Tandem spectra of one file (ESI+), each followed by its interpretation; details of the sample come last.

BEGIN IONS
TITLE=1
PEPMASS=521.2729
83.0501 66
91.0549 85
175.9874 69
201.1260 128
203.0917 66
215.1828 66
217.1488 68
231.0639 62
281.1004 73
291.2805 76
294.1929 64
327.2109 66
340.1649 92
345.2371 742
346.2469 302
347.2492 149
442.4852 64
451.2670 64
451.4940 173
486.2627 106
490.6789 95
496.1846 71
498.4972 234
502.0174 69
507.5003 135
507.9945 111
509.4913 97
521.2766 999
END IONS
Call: Best ion formula, uncertain: C26H42NaO9+. RT 304 s.

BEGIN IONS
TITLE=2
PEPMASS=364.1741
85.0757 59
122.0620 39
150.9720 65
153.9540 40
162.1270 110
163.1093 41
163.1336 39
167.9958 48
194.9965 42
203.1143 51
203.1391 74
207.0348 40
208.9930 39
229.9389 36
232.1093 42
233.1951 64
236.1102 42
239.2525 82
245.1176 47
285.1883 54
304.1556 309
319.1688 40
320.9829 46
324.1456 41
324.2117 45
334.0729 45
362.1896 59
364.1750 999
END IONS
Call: Small ions: 163.1336 C8H19O3+, 85.0757 C4H9N2+. RT 307 s.

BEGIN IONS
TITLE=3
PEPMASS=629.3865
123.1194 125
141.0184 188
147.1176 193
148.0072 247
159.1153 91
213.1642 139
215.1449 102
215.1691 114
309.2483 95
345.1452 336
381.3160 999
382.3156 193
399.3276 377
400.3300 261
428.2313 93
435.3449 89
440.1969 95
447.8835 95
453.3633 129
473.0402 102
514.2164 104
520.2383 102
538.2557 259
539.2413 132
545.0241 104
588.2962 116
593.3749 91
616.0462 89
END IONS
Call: Small ions: 147.1176 C11H15+. RT 306 s.

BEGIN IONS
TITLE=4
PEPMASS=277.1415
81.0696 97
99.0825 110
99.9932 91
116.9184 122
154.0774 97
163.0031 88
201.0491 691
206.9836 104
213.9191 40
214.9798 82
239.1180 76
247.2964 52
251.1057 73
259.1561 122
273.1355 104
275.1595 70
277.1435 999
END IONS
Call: Best ion formula, uncertain: C14H22NaO4+. This ion alone may not settle the call. Much of the strong signal is not assigned to this ion. RT 303 s.

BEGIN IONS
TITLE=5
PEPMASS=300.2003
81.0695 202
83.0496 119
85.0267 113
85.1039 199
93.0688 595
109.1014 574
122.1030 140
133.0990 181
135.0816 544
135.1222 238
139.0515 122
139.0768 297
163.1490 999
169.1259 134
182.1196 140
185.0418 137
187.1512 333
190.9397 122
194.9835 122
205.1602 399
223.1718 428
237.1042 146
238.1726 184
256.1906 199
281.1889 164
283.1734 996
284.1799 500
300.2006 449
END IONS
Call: Best ion formula, uncertain: C16H30NO2S+. RT 311 s.
Peak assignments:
  m/z 81.0695 C6H9+
  m/z 83.0496 C5H7O+
  m/z 109.1014 C8H13+
  m/z 135.0816 C9H11O+
  m/z 139.0768 C8H11O2+
  m/z 163.1490 C12H19+
  m/z 187.1512 C11H23S+
  m/z 205.1602 C14H21O+ (C2H9NOS lost)
  m/z 283.1734 C16H27O2S+ (NH3 lost)
  m/z 300.2006 C16H30NO2S+ precursor

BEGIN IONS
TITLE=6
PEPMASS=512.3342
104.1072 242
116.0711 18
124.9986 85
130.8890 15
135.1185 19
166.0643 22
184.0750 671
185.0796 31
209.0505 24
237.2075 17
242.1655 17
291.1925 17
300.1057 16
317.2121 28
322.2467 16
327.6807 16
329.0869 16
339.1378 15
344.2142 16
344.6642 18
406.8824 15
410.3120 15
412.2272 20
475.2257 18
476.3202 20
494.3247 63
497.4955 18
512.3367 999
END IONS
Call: C24H51NO8P+; most likely C24H50NO8P as [M+H]+. No structure assigned. This scan alone may not settle the call. RT 311 s.
Peak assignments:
  m/z 104.1072 C5H14NO+
  m/z 184.0750 C5H15NO4P+
  m/z 494.3247 C24H49NO7P+ (H2O lost)
  m/z 512.3367 C24H51NO8P+ precursor

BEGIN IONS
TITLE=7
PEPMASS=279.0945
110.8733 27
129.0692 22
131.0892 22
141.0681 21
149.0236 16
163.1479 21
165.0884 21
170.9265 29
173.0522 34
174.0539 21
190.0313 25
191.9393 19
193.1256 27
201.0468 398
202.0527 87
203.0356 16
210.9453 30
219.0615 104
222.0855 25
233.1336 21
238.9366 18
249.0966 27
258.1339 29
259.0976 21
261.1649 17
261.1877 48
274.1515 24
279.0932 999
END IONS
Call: Tentatively Triphenylphosphine oxide, O=P(c1ccccc1)(c1ccccc1)c1ccccc1 (C18H15OP, [M+H]+). RT 304 s.
Peak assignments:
  m/z 201.0468 C12H10OP+ (C6H6 lost)
  m/z 279.0932 C18H16OP+ precursor
Candidates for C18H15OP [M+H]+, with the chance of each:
  Triphenylphosphine oxide, O=P(c1ccccc1)(c1ccccc1)c1ccccc1: 0.56
  something else: 0.44

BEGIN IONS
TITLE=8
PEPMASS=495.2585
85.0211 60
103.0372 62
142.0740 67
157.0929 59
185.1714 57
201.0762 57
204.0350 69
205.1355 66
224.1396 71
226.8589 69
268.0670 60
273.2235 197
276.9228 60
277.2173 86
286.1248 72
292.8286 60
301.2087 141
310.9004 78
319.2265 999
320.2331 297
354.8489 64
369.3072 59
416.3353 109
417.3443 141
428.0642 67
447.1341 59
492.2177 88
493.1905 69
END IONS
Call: Best ion formula, uncertain: C26H39O9+. This scan alone may not settle the call. RT 310 s.
Peak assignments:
  m/z 201.0762 C9H13O5+
  m/z 273.2235 C19H29O+
  m/z 277.2173 C18H29O2+
  m/z 319.2265 C20H31O3+
Candidates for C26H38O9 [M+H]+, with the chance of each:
  CC12CCC3C(CCC4C(C)(C(=O)OC5OC(C(=O)O)C(O)C(O)C5O)CCCC34C)(CC1=O)C2 (in silico): 0.07
  C=C1CC23CCC4C(C)(C(=O)OC5OC(C(=O)O)C(O)C(O)C5O)CCCC4(C)C2CCC1(O)C3: 0.04
  something else: 0.89

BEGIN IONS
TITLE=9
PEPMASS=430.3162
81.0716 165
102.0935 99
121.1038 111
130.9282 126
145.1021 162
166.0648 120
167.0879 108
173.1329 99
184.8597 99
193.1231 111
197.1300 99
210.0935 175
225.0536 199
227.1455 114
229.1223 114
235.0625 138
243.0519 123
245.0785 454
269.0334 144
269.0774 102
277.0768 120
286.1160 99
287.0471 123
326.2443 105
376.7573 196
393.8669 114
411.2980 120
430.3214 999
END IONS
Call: Small ions: 173.1329 C13H17+, 145.1021 C11H13+. RT 321 s.

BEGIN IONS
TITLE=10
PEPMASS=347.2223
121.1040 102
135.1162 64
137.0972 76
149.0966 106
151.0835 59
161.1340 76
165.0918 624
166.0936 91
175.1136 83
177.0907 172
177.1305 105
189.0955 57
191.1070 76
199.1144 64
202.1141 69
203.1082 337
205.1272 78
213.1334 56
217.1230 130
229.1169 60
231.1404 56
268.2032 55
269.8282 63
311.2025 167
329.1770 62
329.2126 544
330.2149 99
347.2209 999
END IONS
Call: C21H31O4+; most likely C21H30O4 as [M+H]+. No structure assigned. RT 301 s.
Peak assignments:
  m/z 137.0972 C9H13O+
  m/z 149.0966 C10H13O+
  m/z 165.0918 C10H13O2+
  m/z 177.0907 C11H13O2+
  m/z 191.1070 C12H15O2+
  m/z 203.1082 C13H15O2+
  m/z 217.1230 C14H17O2+
  m/z 311.2025 C21H27O2+ (2 H2O lost)
  m/z 329.2126 C21H29O3+ (H2O lost)
  m/z 347.2209 C21H31O4+ precursor
Candidates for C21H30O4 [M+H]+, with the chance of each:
  Cc1c(C)c2c(c(C)c1O)C=CC(C)(CCCC(C)CCC(=O)O)O2 (in silico): 0.13
  something else: 0.87

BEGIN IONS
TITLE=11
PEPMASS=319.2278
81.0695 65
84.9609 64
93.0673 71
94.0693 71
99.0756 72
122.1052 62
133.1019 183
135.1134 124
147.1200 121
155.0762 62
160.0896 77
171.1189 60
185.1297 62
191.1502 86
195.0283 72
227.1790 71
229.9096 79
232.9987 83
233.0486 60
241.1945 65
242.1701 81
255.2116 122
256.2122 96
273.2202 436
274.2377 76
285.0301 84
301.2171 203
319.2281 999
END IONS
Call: Composition C20H31O3+; not identified further. RT 308 s.

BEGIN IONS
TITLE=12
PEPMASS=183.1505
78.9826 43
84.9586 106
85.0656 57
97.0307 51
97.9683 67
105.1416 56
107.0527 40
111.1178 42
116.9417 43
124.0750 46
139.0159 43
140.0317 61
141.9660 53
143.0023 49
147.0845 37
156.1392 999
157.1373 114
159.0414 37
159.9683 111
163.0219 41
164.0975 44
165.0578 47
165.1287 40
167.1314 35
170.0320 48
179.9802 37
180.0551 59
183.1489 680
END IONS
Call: C10H19N2O+; most likely C10H18N2O as [M+H]+. No structure assigned. This scan alone may not settle the call. RT 317 s.
Peak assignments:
  m/z 85.0656 C5H9O+ (C5H10N2 lost)
  m/z 111.1178 C8H15+ (C2H4N2O lost)
  m/z 156.1392 C9H18NO+ (HCN lost)
  m/z 183.1489 C10H19N2O+ precursor

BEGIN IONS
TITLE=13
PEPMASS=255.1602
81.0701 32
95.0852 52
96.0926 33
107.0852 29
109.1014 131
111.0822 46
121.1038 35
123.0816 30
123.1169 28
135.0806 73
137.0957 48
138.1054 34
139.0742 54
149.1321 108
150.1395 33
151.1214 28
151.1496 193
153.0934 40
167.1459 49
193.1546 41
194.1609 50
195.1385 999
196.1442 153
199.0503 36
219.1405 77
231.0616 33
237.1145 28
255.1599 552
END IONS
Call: C14H23O4+; most likely C14H22O4 as [M+H]+. No structure assigned. This scan alone may not settle the call. RT 300 s.
Peak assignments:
  m/z 95.0852 C7H11+
  m/z 109.1014 C8H13+
  m/z 135.0806 C9H11O+
  m/z 137.0957 C9H13O+
  m/z 149.1321 C11H17+
  m/z 151.1496 C11H19+
  m/z 195.1385 C12H19O2+ (C2H4O2 lost)
  m/z 255.1599 C14H23O4+ precursor

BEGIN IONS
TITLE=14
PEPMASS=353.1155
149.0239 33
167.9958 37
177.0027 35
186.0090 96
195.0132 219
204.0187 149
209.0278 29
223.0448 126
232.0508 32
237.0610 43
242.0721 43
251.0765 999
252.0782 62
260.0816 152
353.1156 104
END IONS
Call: Reads as calcium adduct ion (CaC16H22N2O3Na+). RT 316 s.

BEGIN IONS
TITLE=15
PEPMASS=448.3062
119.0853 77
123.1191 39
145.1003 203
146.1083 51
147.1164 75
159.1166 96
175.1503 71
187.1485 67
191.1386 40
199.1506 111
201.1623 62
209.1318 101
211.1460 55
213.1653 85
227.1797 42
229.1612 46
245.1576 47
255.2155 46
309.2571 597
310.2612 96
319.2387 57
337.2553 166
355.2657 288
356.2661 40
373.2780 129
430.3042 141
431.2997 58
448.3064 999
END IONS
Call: Composition C26H42NO5+; not identified further. This scan alone may not settle the call. RT 311 s.
Peak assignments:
  m/z 119.0853 C9H11+
  m/z 147.1164 C11H15+
  m/z 159.1166 C12H15+
  m/z 187.1485 C14H19+
  m/z 213.1653 C16H21+
  m/z 227.1797 C17H23+
  m/z 309.2571 C23H33+
  m/z 337.2553 C24H33O+
  m/z 355.2657 C24H35O2+ (C2H7NO3 lost)
  m/z 448.3064 C26H42NO5+ precursor

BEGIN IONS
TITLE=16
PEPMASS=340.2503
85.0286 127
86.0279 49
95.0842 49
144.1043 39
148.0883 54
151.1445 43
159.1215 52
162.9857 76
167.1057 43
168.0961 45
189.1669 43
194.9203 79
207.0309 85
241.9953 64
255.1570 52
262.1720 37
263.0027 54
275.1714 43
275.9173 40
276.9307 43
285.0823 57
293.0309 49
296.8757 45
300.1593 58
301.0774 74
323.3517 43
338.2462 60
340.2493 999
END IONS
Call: Composition C19H34NO4+; not identified further. This scan alone may not settle the call. RT 305 s.

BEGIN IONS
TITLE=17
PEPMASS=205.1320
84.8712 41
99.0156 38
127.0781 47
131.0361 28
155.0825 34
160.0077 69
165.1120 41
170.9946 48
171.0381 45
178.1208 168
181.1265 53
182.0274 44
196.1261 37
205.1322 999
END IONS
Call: Composition C10H18N2NaO+; not identified further. This ion alone may not settle the call. RT 304 s.

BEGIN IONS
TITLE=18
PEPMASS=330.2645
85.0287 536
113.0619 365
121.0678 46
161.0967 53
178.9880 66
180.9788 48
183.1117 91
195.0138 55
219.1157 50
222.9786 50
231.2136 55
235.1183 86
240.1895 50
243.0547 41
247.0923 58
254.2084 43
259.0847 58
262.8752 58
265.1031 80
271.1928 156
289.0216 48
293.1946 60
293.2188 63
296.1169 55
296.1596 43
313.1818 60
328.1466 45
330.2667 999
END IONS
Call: Composition C18H36NO4+; not identified further. RT 311 s.

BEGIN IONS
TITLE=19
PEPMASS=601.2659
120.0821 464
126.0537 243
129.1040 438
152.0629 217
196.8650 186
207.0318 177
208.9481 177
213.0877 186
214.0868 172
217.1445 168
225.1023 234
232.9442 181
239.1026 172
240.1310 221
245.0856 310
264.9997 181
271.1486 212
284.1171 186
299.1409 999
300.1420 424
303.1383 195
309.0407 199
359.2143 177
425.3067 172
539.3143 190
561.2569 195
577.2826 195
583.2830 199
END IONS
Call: Best ion formula, uncertain: C33H37N4O7+. This scan alone may not settle the call. RT 319 s.
Peak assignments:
  m/z 120.0821 C8H10N+
  m/z 126.0537 C4H6N4O+•
  m/z 152.0629 C12H8+•
  m/z 213.0877 C9H13N2O4+
  m/z 214.0868 C13H12NO2+
  m/z 225.1023 C14H13N2O+
  m/z 239.1026 C11H15N2O4+
  m/z 245.0856 C17H11NO+•
  m/z 271.1486 C21H19+
  m/z 284.1171 C16H16N2O3+•
  m/z 299.1409 C17H19N2O3+
  m/z 303.1383 C21H19O2+
  m/z 359.2143 C24H27N2O+

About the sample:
Source: Homo sapiens
Instrument: maXis 4G
Preparation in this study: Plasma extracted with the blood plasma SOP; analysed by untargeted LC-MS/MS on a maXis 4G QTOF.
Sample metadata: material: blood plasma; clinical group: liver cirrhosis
Study: Nobel twin study blood plasma
Tags: blood, serum, twins, NAFLD, Cirrhosis
Accession: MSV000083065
